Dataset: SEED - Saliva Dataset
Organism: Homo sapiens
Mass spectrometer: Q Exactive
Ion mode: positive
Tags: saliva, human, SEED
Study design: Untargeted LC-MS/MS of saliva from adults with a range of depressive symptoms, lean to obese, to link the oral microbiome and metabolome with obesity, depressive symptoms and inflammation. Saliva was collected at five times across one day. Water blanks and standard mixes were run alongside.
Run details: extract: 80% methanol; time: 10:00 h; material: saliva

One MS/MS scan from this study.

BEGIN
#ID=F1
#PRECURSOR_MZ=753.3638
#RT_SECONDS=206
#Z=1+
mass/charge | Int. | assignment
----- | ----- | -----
70.0655 | 1000 | C4H8N+
84.0446 | 134 | C4H6NO+
86.0967 | 52 | C5H12N+
98.0602 | 33 | 
101.0711 | 29 | 
110.0713 | 93 | C5H8N3+
126.0550 | 31 | 
127.0867 | 49 | C6H11N2O+
129.1021 | 35 | 
136.0760 | 142 | C8H10NO+
292.1603 | 32 | 
338.1694 | 33 | 
410.1542 | 107 | 
438.1446 | 46 | C18H24N5O6S+
456.1600 | 131 | C23H26N3O5S+
522.2875 | 31 | 
523.2378 | 102 | 
569.2380 | 91 | 
636.3197 | 46 | 
682.3309 | 41 | 
685.3901 | 29 | 
753.3614 | 323 | precursor
END
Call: Tentative composition C38H53N6O8S+.
Ranked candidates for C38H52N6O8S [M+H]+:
CSCCC(NC(=O)C1CCCN1C(=O)C(Cc1ccccc1)NC(=O)C1CCCN1C(=O)C(N)Cc1ccc(O)cc1)C(=O)NC(C(=O)O)C(C)C (0.38)
not listed (0.62)
